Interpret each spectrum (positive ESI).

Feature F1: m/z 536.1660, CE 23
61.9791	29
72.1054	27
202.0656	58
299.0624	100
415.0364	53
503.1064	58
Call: Reads as siloxane background ion. Estimated probability 0.95. The spectrum may be mixed. Observed at 19.5 min.

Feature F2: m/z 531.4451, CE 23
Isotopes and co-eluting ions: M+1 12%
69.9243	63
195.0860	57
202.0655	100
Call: Tentative composition C30H60NO6+. The selected precursor is its M+1 isotope peak. Observed at 21.8 min.

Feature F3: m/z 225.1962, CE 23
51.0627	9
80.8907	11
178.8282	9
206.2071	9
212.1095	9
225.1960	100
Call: Tentative composition C13H25N2O+. Observed at 22.3 min.

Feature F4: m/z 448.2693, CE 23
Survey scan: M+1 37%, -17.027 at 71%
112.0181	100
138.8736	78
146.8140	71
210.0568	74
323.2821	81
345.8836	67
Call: Tentative composition C25H38NO6+. Observed at 22.4 min.

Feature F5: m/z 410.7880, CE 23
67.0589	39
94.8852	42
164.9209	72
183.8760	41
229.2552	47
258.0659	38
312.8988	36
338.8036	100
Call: Reads as inorganic or metal-containing ion. Estimated probability 0.65. Observed at 22.6 min.

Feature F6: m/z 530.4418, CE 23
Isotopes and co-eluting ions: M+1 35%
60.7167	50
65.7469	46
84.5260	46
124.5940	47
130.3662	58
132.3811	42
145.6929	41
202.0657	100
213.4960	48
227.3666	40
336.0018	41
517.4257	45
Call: Tentative composition C30H60NO6+. Some main peaks are unassigned, so the spectrum may be mixed. Observed at 22.8 min.

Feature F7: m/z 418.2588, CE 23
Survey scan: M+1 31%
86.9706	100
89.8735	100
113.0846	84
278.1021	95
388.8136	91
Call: Tentative composition C24H36NO5+. Some main peaks are unassigned, so the spectrum may be mixed. Observed at 22.9 min.

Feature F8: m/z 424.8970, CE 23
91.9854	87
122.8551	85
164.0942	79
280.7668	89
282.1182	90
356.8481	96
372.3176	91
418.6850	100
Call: Reads as inorganic or metal-containing ion. Estimated probability 0.65. The spectrum may be mixed. Observed at 23.2 min.

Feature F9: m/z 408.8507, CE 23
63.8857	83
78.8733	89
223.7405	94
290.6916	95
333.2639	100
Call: Reads as inorganic or metal-containing ion. Estimated probability 0.65. Observed at 23.6 min.

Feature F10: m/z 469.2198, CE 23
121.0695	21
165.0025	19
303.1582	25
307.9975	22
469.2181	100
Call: Tentative composition C25H34NaO7+. Estimated probability 0.51. Observed at 23.8 min.
Peak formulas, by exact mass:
165.0025 C4H5O7+
303.1582 C18H23O4+ loss of C7H11NaO3
469.2181 precursor

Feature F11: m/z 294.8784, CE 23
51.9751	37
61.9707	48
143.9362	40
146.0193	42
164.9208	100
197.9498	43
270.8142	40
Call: Reads as inorganic or metal-containing ion. Estimated probability 0.65. The spectrum may be mixed. Observed at 24.0 min.

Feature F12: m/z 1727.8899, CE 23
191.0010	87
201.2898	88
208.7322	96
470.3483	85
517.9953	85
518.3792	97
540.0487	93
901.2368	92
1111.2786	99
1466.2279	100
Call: Tentative composition C85H132N12NaO18S3+. Another ion of the same compound would help confirm this. Some main peaks are unassigned, so the spectrum may be mixed. Observed at 24.1 min.

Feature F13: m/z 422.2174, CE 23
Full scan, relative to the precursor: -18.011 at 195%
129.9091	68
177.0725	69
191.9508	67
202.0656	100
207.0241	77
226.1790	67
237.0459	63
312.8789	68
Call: Tentative composition C22H32NO7+. Some main peaks are unassigned, so the spectrum may be mixed. Observed at 25.1 min.

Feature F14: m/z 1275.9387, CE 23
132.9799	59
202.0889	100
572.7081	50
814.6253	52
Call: C66H123N12O12+; most likely C66H119N11O12 as [M+NH4]+. No structure assigned. Estimated probability 0.71. Observed at 25.7 min.
Chance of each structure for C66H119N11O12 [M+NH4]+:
CC=CCC(C)C(O)C1C(=O)NC(CC)C(=O)N(C)C(CC(C)C)C(=O)N(C)C(CC(C)C)C(=O)NC(C(C)C)C(=O)N(C)C(CC(C)C)C(=O)NC(C)C(=O)NC(C)C(=O)N(C)C(CC(C)C)C(=O)N(C)C(CC(C)C)C(=O)N(C)C(C(C)C)C(=O)N1C (15%)
C=C1C(=O)N(C)C(CC(C)C)C(=O)NC(C(C)C)C(=O)N(C)C(CC(C)C)C(=O)NC(C)C(=O)NC(C)C(=O)N(C)C(CC(C)C)C(=O)N(C)C(CC(C)C)C(=O)N(C)C(C(C)C)C(=O)N(C)C(C(O)C(C)CCCCCCC)C(=O)NC(CC)C(=O)N1C (5%)
none of these (80%)

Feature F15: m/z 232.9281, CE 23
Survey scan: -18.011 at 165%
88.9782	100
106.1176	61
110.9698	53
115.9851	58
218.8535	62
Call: Reads as inorganic or metal-containing ion. Estimated probability 0.65. Observed at 25.8 min.

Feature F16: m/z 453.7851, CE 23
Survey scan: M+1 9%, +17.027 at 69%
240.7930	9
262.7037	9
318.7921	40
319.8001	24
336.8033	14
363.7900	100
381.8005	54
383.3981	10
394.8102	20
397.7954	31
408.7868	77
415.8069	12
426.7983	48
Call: Reads as inorganic or metal-containing ion. Estimated probability 0.80. Observed at 26.0 min.

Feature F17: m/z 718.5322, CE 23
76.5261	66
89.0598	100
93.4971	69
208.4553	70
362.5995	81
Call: Composition C35H76NO13+; not identified further. This scan alone may not settle the call. Some main peaks are unassigned, so the spectrum may be mixed. Observed at 26.5 min.

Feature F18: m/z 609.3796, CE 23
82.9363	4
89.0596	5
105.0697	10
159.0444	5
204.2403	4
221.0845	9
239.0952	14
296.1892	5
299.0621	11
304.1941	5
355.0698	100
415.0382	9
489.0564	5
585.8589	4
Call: Reads as siloxane background ion. Estimated probability 0.95. Observed at 26.5 min.

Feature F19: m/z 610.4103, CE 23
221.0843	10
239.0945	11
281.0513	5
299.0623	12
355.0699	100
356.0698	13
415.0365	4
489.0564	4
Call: Reads as siloxane background ion. Estimated probability 0.95. The spectrum may be mixed. Observed at 26.6 min.

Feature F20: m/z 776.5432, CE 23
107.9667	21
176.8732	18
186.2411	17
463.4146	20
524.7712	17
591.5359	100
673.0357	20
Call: Tentative composition C41H79NO10P+. Class: Glycerophospholipids. Estimated probability 0.82. The spectrum may be mixed. Observed at 27.4 min.
Peak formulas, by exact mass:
463.4146 C30H55O3+
591.5359 C38H71O4+ loss of C3H8NO6P

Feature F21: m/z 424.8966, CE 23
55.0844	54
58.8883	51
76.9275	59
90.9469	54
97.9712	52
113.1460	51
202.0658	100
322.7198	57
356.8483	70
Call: Reads as inorganic or metal-containing ion. Estimated probability 0.65. The spectrum may be mixed. Observed at 28.1 min.

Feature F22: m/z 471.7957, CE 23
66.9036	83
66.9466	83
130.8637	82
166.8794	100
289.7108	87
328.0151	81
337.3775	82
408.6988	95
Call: Reads as inorganic or metal-containing ion. Estimated probability 0.65. Observed at 28.6 min.

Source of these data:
Organism or sample type: Homo sapiens
MS platform: Thermo Orbitrap Exploris 240
Study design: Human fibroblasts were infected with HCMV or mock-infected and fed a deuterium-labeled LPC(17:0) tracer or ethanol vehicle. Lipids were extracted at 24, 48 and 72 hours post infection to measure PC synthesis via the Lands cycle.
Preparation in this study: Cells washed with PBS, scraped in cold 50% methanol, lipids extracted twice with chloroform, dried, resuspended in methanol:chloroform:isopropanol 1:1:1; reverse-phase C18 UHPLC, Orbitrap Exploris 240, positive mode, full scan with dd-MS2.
Time: 72 hours post infection
Strain: HFF-hTERT fibroblasts
Treatment: HCMV infection (TB40/E-GFP)
Material: cultured fibroblast cells
Project: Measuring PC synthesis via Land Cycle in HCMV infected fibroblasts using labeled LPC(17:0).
